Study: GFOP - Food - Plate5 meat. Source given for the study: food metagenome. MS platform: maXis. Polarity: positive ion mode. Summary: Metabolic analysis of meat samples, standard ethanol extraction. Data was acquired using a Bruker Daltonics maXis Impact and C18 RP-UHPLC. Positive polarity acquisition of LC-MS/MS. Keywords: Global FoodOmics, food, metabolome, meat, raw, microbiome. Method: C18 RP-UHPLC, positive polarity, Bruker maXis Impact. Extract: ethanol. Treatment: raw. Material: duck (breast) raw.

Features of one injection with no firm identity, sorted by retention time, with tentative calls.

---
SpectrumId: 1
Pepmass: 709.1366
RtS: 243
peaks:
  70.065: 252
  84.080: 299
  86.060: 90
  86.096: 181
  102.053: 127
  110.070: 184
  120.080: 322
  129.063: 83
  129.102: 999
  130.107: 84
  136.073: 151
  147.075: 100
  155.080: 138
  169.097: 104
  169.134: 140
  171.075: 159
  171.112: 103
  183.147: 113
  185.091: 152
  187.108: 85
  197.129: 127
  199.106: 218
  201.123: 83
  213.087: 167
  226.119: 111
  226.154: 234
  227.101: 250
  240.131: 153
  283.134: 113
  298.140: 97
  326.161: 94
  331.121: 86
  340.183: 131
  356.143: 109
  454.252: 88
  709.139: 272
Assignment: Fragments with one fitting formula: 169.134 C9H17N2O+, 86.060 C4H8NO+, 84.080 C5H10N+, 70.065 C4H8N+. Commonly read as 84.080 (lysine or pipecolate immonium), 70.065 (proline immonium), though other structures fit. No confident formula. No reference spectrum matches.

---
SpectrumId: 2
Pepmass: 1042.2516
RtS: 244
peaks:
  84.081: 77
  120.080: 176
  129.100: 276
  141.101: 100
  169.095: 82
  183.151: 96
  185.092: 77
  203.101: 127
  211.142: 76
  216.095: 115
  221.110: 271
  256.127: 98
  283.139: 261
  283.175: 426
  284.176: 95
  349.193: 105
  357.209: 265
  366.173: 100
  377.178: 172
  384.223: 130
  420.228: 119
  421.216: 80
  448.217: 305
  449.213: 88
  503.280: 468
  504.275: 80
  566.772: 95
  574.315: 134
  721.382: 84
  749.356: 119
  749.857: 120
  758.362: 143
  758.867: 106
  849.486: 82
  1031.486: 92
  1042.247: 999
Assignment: Fragments with one fitting formula: 120.080 C8H10N+. Commonly read as 120.080 (phenylalanine immonium), though other structures fit. No confident formula. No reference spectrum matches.

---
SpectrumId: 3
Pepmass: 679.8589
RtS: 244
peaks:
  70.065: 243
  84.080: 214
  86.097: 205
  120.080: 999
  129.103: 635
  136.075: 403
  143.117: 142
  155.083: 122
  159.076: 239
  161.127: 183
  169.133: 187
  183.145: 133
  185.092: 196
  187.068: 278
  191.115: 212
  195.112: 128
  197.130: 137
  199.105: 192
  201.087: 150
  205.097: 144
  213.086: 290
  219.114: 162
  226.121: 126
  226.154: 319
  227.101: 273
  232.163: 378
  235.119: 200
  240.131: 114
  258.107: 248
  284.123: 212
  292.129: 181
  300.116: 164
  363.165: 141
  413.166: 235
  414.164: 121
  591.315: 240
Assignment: Fragments with one fitting formula: 159.076 C6H11N2O3+, 129.103 C6H13N2O+, 86.097 C5H12N+, 84.080 C5H10N+, 70.065 C4H8N+. Commonly read as 86.097 (leucine or isoleucine immonium), 84.080 (lysine or pipecolate immonium), 70.065 (proline immonium), though other structures fit. No confident formula. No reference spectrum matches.

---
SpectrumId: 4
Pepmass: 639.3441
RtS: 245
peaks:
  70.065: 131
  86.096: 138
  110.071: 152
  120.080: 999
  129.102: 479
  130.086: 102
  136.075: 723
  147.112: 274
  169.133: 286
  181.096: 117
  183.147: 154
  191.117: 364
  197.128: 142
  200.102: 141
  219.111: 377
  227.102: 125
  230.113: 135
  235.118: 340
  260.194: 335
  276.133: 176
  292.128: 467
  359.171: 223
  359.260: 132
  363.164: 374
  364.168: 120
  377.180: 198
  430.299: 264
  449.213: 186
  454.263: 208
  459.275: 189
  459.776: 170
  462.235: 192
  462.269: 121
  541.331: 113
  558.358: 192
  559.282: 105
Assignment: Fragments with one fitting formula: 147.112 C6H15N2O2+, 130.086 C6H12NO2+, 86.096 C5H12N+, 70.065 C4H8N+. No confident formula. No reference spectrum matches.

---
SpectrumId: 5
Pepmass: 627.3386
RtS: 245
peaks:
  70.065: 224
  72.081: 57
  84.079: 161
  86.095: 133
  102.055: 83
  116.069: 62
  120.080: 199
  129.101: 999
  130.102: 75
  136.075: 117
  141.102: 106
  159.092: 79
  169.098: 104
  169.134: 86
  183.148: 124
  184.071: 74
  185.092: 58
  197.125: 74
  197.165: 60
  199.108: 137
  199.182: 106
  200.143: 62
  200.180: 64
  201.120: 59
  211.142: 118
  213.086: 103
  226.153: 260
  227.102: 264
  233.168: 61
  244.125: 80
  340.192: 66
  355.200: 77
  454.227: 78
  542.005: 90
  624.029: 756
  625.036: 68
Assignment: Fragments with one fitting formula: 169.134 C9H17N2O+, 159.092 C10H11N2+, 141.102 C7H13N2O+, 102.055 C4H8NO2+, 72.081 C4H10N+, 70.065 C4H8N+. Commonly read as 70.065 (proline immonium), though other structures fit. No confident formula. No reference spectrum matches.

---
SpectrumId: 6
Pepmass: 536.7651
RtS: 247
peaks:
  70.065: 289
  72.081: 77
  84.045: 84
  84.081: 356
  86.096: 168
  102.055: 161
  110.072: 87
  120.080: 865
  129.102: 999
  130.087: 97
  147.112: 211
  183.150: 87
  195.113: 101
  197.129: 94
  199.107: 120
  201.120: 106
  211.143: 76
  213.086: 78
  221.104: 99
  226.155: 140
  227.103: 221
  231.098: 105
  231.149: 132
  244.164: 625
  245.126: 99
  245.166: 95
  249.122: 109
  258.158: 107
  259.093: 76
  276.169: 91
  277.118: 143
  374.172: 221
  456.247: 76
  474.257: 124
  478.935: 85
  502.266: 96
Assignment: Fragments with one fitting formula: 130.087 C6H12NO2+, 102.055 C4H8NO2+, 86.096 C5H12N+, 84.081 C5H10N+, 84.045 C4H6NO+, 72.081 C4H10N+, 70.065 C4H8N+. Commonly read as 86.096 (leucine or isoleucine immonium), 84.081 (lysine or pipecolate immonium), 70.065 (proline immonium), though other structures fit. No confident formula. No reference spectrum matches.

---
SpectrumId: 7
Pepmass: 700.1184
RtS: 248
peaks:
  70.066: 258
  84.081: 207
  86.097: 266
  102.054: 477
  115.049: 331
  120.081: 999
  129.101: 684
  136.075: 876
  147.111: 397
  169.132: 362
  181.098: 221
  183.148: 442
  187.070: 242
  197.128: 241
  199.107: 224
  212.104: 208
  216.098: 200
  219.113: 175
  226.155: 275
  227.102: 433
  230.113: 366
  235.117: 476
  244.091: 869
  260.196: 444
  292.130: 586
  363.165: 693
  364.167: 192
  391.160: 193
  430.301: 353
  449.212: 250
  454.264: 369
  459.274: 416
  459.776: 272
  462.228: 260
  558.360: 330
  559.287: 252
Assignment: Fragments with one fitting formula: 120.081 C8H10N+. Commonly read as 120.081 (phenylalanine immonium), though other structures fit. No confident formula. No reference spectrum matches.

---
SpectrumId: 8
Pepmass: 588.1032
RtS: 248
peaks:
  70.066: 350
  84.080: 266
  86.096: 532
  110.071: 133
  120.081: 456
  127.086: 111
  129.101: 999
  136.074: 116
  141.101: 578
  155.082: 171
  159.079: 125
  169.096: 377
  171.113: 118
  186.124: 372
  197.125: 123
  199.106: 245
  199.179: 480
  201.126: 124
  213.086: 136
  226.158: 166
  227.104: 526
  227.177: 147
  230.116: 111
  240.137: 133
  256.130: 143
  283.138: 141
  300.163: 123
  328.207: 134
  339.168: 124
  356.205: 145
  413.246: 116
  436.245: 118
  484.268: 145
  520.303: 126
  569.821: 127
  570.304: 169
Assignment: Fragments with one fitting formula: 171.113 C8H15N2O2+, 155.082 C7H11N2O2+, 127.086 C6H11N2O+, 110.071 C5H8N3+, 86.096 C5H12N+. Commonly read as 86.096 (leucine or isoleucine immonium), though other structures fit. No confident formula. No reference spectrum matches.

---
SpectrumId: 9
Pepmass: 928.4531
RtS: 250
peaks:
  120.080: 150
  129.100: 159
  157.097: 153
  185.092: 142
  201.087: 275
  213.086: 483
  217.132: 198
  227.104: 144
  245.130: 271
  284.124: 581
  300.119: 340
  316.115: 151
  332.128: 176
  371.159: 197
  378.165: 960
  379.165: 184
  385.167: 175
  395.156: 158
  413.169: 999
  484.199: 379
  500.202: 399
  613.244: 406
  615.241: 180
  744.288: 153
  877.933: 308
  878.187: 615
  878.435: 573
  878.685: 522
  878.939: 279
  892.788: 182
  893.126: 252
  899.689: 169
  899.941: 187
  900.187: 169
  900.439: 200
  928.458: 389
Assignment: Fragments with one fitting formula: 157.097 C7H13N2O2+, 120.080 C8H10N+. Commonly read as 120.080 (phenylalanine immonium), though other structures fit. No confident formula. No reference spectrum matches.

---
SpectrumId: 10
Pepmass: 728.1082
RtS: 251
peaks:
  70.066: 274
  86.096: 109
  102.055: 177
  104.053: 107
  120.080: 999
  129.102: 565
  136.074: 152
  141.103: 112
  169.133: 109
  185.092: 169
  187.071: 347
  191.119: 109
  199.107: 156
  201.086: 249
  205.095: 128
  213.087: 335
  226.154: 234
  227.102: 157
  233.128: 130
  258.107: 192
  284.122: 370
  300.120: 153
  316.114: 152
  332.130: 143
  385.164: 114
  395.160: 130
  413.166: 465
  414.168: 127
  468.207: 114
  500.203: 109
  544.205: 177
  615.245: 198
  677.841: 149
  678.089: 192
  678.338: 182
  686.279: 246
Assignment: Fragments with one fitting formula: 141.103 C7H13N2O+, 120.080 C8H10N+, 102.055 C4H8NO2+, 86.096 C5H12N+. Commonly read as 120.080 (phenylalanine immonium), though other structures fit. No confident formula. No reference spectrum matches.

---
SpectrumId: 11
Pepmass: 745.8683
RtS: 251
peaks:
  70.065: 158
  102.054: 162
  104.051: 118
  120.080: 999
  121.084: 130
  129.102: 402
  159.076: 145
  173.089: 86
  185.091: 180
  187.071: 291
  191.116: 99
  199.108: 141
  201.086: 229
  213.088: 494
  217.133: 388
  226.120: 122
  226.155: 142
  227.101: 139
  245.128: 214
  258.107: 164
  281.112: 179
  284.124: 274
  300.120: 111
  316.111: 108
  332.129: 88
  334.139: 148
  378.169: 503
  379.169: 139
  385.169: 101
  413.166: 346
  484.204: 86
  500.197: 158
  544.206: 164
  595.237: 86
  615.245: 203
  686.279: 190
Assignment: Fragments with one fitting formula: 159.076 C6H11N2O3+, 129.102 C6H13N2O+, 120.080 C8H10N+, 70.065 C4H8N+. Commonly read as 120.080 (phenylalanine immonium), 70.065 (proline immonium), though other structures fit. No confident formula. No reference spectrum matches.

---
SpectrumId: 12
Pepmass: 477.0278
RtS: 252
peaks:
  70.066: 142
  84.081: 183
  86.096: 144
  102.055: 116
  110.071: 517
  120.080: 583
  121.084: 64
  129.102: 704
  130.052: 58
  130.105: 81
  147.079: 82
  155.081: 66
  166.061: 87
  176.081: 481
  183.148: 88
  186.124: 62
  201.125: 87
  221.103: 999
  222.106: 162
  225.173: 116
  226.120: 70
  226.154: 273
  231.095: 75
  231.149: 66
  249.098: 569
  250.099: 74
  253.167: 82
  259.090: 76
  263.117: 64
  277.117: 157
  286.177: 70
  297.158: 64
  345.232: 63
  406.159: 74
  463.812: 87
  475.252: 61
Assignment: Fragments with one fitting formula: 110.071 C5H8N3+, 102.055 C4H8NO2+, 86.096 C5H12N+, 70.066 C4H8N+. Commonly read as 110.071 (histidine immonium), though other structures fit. No confident formula. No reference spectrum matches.

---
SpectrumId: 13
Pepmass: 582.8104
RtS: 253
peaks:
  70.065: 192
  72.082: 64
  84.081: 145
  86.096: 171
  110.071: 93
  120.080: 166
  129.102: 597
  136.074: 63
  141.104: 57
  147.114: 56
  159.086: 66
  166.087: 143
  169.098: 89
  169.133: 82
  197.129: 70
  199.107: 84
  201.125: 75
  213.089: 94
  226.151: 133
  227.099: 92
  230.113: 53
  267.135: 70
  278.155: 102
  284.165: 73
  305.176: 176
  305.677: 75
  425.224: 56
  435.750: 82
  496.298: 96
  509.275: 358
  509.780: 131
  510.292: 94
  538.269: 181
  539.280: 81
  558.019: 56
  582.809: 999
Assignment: Fragments with one fitting formula: 120.080 C8H10N+, 110.071 C5H8N3+, 86.096 C5H12N+, 84.081 C5H10N+, 70.065 C4H8N+. Commonly read as 120.080 (phenylalanine immonium), 110.071 (histidine immonium), 86.096 (leucine or isoleucine immonium), though other structures fit. No confident formula. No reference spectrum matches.

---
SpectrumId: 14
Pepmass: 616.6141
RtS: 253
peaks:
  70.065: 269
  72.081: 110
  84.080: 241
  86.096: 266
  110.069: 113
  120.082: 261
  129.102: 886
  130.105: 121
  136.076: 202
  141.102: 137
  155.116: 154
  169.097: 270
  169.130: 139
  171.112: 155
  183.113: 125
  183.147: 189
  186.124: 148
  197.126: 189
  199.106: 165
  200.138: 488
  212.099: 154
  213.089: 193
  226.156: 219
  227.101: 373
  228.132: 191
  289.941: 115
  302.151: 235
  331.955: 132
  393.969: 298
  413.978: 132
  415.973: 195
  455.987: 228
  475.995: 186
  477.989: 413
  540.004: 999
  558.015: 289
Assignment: Fragments with one fitting formula: 169.097 C8H13N2O2+, 141.102 C7H13N2O+, 136.076 C8H10NO+, 129.102 C6H13N2O+, 72.081 C4H10N+, 70.065 C4H8N+. Commonly read as 136.076 (tyrosine immonium), 70.065 (proline immonium), though other structures fit. No confident formula. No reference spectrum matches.

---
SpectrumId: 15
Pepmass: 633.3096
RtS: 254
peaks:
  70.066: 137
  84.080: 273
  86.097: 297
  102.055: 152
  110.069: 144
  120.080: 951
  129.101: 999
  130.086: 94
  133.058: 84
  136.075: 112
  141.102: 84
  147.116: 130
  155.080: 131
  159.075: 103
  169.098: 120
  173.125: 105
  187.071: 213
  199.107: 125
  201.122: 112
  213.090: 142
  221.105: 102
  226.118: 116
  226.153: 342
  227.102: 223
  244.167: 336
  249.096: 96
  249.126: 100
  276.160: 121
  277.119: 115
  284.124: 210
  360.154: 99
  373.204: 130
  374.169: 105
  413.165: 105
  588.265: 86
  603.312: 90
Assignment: Fragments with one fitting formula: 120.080 C8H10N+, 102.055 C4H8NO2+, 84.080 C5H10N+. Commonly read as 120.080 (phenylalanine immonium), 84.080 (lysine or pipecolate immonium), though other structures fit. No confident formula. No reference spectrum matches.

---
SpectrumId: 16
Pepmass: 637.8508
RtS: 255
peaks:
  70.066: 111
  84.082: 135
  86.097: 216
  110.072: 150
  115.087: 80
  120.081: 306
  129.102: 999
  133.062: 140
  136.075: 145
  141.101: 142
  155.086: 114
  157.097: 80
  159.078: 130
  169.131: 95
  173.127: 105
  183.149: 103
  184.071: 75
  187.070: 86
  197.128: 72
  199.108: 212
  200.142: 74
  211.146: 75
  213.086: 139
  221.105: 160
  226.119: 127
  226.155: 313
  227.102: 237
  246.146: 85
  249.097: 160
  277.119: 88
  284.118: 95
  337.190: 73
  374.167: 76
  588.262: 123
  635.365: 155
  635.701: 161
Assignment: Fragments with one fitting formula: 157.097 C7H13N2O2+, 155.086 C12H11+, 120.081 C8H10N+, 86.097 C5H12N+, 70.066 C4H8N+. Commonly read as 120.081 (phenylalanine immonium), though other structures fit. No confident formula. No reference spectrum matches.
